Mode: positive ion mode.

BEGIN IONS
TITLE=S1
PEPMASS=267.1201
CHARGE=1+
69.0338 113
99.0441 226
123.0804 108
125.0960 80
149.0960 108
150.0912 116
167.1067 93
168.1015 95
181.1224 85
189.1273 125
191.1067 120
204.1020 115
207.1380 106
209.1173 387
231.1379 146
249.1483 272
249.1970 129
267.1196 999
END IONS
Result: Assigned ions: 209.1173 C12H17O3+, 99.0441 C5H7O2+. Likely formula C12H20O5 ([M+Na]+, ion C12H20NaO5+). Estimated probability 0.84. Eluted at 143 s.

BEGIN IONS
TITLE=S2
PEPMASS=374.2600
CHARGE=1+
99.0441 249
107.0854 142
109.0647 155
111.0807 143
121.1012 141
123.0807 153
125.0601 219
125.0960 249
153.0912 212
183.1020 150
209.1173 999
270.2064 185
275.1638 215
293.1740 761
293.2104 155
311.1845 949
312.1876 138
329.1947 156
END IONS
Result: Small ions: 125.0601 C7H9O2+, 123.0807 C8H11O+, 121.1012 C9H13+, 111.0807 C7H11O+, 107.0854 C8H11+. Eluted at 144 s.

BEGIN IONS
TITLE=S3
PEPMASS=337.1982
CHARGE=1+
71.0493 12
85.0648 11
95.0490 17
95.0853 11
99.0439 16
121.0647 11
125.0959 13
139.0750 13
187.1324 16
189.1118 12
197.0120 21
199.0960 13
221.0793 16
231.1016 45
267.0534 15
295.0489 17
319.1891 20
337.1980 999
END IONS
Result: Precursor loses H2O to 319.1891. Small ions: 95.0853 C7H11+, 71.0493 C4H7O+. Eluted at 145 s.

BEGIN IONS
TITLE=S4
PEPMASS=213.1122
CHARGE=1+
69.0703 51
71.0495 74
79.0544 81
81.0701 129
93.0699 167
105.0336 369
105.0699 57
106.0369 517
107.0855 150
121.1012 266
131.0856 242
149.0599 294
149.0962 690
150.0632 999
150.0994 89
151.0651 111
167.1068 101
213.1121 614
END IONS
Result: Precursor loses CH2O2 to 167.1068, CH2O2 + H2O to 149.0962, C5H8O4 to 81.0701. Main product ions: 149.0962 C10H13O+, 149.0599 C9H9O2+, 131.0856 C10H11+, 121.1012 C9H13+, 105.0336 C7H5O+, 93.0699 C7H9+. Likely formula C11H16O4 ([M+H]+, ion C11H17O4+). Estimated probability 0.82. Eluted at 145 s.

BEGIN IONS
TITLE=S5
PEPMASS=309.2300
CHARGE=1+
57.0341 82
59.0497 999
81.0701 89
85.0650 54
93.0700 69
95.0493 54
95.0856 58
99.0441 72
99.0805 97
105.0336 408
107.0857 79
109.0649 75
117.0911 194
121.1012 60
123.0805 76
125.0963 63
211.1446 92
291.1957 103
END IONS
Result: Small ions: 121.1012 C9H13+, 109.0649 C7H9O+, 107.0857 C8H11+, 95.0856 C7H11+, 93.0700 C7H9+, 81.0701 C6H9+, 59.0497 C3H7O+, 57.0341 C3H5O+. Eluted at 146 s.

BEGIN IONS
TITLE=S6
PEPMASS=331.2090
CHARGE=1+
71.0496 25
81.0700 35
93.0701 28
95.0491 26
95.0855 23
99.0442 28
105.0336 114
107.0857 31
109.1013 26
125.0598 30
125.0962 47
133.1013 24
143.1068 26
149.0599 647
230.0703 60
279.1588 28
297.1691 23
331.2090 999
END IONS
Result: Tentative composition C15H32NaO6+. Another ion of the same compound would help confirm this. Eluted at 146 s.

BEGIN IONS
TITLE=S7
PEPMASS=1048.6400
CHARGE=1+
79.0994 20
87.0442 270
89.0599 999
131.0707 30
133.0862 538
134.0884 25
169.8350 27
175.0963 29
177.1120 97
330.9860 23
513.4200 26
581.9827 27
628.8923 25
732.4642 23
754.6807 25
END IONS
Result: Peaks explained: 177.1120 C8H17O4+, 133.0862 C6H13O3+, 89.0599 C4H9O2+, 87.0442 C4H7O2+. Tentatively OCCOCCOCCOCCOCCOCCOCCOCCOCCOCCOCCOCCOCCOCCOCCOCCOCCOCCOCCOCCOCCOCCOCCO (C46H94O24, [M+NH4]+). Estimated probability 0.66. Eluted at 147 s.
Chance of each structure for C46H94O24 [M+NH4]+: OCCOCCOCCOCCOCCOCCOCCOCCOCCOCCOCCOCCOCCOCCOCCOCCOCCOCCOCCOCCOCCOCCOCCO: 0.66; something else: 0.34

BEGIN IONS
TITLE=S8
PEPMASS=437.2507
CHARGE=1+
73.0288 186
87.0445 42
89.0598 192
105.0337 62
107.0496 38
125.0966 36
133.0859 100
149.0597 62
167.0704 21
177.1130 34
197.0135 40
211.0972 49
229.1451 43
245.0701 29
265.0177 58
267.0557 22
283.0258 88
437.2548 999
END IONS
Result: Small ions: 125.0966 C8H13O+, 107.0496 C7H7O+, 89.0598 C4H9O2+, 87.0445 C4H7O2+, 73.0288 C3H5O2+. Eluted at 148 s.

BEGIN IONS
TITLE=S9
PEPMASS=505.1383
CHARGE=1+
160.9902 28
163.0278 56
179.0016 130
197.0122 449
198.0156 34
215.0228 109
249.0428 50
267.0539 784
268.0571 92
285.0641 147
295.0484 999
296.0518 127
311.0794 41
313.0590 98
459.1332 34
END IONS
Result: Formula candidates: C22H25N4O8S+ (100% of fragment height); C21H29O12S+ (95% of fragment height). Eluted at 148 s.

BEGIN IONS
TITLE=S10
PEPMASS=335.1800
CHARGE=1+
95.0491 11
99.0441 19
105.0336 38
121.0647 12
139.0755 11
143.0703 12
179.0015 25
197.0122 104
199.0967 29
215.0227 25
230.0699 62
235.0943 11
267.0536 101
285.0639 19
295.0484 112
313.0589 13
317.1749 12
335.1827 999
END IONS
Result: No confident match or formula. Eluted at 149 s.

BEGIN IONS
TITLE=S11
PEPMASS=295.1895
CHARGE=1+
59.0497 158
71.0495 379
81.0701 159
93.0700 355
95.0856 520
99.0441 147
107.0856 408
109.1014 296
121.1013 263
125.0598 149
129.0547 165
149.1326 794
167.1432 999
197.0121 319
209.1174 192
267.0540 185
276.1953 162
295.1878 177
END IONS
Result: Precursor loses C6H10O4 to 149.1326. Likely formula C17H26O4 ([M+H]+, ion C17H27O4+). Estimated probability 0.74. Eluted at 150 s.

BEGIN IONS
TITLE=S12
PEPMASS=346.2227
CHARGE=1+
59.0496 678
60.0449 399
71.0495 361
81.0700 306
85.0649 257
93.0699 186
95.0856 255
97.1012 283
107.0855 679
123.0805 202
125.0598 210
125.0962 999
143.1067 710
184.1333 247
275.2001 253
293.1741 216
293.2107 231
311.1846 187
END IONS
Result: Precursor loses H2O + NH3 to 311.1846. Assigned ions: 143.1067 C8H15O2+, 125.0962 C8H13O+, 107.0855 C8H11+. Tentative composition C17H32NO6+. Estimated probability 0.88. Eluted at 151 s.

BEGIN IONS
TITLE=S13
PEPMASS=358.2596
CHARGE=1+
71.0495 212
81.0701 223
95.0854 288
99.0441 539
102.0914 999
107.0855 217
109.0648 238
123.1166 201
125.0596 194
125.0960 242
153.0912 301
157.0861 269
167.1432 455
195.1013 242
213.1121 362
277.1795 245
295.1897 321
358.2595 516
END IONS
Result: Tentative composition C19H36NO5+. A better scan would help confirm this. Estimated probability 0.67. Eluted at 151 s.

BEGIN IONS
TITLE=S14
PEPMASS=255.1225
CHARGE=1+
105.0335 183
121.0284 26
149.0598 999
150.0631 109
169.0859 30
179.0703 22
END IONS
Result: Peaks explained: 149.0598 C9H9O2+, 105.0335 C7H5O+. [M+H]+ of C13H18O5, probably 2-[2-(2-hydroxyethoxy)ethoxy]ethyl benzoate, O=C(OCCOCCOCCO)c1ccccc1. Likely class: Benzene and substituted derivatives. Estimated probability 0.79. Eluted at 153 s.
Chance of each structure for C13H18O5 [M+H]+: 2-[2-(2-hydroxyethoxy)ethoxy]ethyl benzoate, O=C(OCCOCCOCCO)c1ccccc1: 0.79; something else: 0.21

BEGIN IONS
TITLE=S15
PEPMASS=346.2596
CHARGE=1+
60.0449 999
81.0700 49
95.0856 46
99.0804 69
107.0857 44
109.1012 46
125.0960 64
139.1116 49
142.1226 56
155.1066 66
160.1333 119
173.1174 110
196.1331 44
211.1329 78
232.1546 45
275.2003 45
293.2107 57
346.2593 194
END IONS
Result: Tentative composition C18H36NO5+. A better scan would help confirm this. Estimated probability 0.62. Eluted at 154 s.

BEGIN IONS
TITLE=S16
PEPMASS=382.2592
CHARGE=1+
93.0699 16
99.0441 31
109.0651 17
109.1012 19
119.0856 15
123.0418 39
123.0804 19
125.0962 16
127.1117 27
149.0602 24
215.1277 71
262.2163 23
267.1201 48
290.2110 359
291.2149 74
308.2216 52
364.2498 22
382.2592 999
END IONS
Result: Assigned ions: 308.2216 C18H30NO3+, 290.2110 C18H28NO2+, 215.1277 C11H19O4+, 99.0441 C5H7O2+. Tentative composition C21H36NO5+. Estimated probability 0.73. Eluted at 154 s.

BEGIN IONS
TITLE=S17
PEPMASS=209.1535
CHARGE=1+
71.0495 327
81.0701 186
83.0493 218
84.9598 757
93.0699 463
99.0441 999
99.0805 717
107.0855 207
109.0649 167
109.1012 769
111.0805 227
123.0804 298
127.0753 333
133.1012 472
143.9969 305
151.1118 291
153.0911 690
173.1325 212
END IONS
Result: Precursor loses 2 H2O to 173.1325, C4H8 to 153.0911. Fragment formulas: 153.0911 C9H13O2+, 109.1012 C8H13+, 99.0805 C6H11O+, 99.0441 C5H7O2+. Likely formula C13H20O2 ([M+H]+, ion C13H21O2+). Estimated probability 0.81. Eluted at 155 s.

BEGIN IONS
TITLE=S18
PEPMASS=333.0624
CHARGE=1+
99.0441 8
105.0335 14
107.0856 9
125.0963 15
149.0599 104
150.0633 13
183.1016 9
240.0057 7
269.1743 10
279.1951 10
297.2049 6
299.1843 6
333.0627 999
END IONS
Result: Tentatively Sulfadimethoxine, COc1cc(NS(=O)(=O)c2ccc(N)cc2)nc(OC)n1 (C12H14N4O4S, [M+Na]+). Likely class: Benzene and substituted derivatives. Another ion of the same compound would help confirm this. Estimated probability 0.64. Eluted at 156 s.

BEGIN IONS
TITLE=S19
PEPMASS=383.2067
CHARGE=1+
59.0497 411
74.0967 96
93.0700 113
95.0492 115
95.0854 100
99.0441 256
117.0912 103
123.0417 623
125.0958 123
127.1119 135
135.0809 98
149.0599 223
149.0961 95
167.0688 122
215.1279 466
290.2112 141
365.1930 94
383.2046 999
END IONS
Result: Small ions: 135.0809 C9H11O+, 127.1119 C8H15O+, 117.0912 C6H13O2+, 99.0441 C5H7O2+, 95.0854 C7H11+, 93.0700 C7H9+, 74.0967 C4H12N+, 59.0497 C3H7O+. Eluted at 156 s.

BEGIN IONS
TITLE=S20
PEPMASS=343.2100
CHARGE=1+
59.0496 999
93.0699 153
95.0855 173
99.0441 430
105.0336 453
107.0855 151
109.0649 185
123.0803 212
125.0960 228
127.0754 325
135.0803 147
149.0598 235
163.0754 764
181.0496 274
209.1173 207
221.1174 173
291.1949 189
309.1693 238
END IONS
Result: Fragment formulas: 163.0754 C10H11O2+, 59.0496 C3H7O+. Tentative composition C18H31O6+. Estimated probability 0.78. Eluted at 156 s.

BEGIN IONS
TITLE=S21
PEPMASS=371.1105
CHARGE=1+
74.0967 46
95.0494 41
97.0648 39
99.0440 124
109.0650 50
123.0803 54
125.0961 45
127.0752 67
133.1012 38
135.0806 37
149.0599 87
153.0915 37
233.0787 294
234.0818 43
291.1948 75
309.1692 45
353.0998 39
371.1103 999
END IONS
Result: Precursor loses H2O to 353.0998. Likely formula C18H20O7 ([M+Na]+, ion C18H20NaO7+). Estimated probability 0.79. Eluted at 156 s.

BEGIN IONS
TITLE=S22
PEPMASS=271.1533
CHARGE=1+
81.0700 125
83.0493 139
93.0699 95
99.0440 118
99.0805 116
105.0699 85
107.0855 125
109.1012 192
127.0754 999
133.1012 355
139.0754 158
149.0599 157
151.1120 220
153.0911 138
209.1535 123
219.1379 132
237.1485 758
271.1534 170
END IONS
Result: Precursor loses C6H10O5 to 109.1012. Tentative composition C14H23O5+. A better scan would help confirm this. Estimated probability 0.70. Eluted at 157 s.

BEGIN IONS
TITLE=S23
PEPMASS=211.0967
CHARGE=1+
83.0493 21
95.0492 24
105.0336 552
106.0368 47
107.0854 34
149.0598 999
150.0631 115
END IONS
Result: Assigned ions: 149.0598 C9H9O2+, 105.0336 C7H5O+. [M+H]+ of C11H14O4; a weak lead is 2-(2-Hydroxyethoxy)ethyl benzoate, O=C(OCCOCCO)c1ccccc1 or something close to it. Likely class: Benzene and substituted derivatives. Estimated probability 0.52. Eluted at 157 s.
Chance of each structure for C11H14O4 [M+H]+: 2-(2-Hydroxyethoxy)ethyl benzoate, O=C(OCCOCCO)c1ccccc1: 0.44; something else: 0.56

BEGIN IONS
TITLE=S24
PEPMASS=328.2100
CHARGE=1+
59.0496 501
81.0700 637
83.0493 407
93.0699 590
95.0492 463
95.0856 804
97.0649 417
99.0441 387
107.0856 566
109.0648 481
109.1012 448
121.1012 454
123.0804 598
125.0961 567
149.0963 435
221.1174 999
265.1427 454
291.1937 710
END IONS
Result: Tentative composition C17H30NO5+. A better scan would help confirm this. Estimated probability 0.73. Eluted at 158 s.

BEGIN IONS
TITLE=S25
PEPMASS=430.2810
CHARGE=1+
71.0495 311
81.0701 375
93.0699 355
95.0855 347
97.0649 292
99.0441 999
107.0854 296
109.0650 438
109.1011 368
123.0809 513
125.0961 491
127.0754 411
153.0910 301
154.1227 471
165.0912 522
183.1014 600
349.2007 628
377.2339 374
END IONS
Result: Ion formula C22H40NO7+; adduct and structure open. A better scan would help confirm this. Estimated probability 0.93. Eluted at 158 s.

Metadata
Sample origin: Homo sapiens
Acquired on: Q Exactive
Study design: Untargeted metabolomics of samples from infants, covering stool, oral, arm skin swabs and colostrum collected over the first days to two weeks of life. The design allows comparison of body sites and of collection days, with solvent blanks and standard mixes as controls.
This injection: method: C18 reverse phase, positive ESI, Q Exactive; material: colostrum; extract: ethanol-water (9:1)
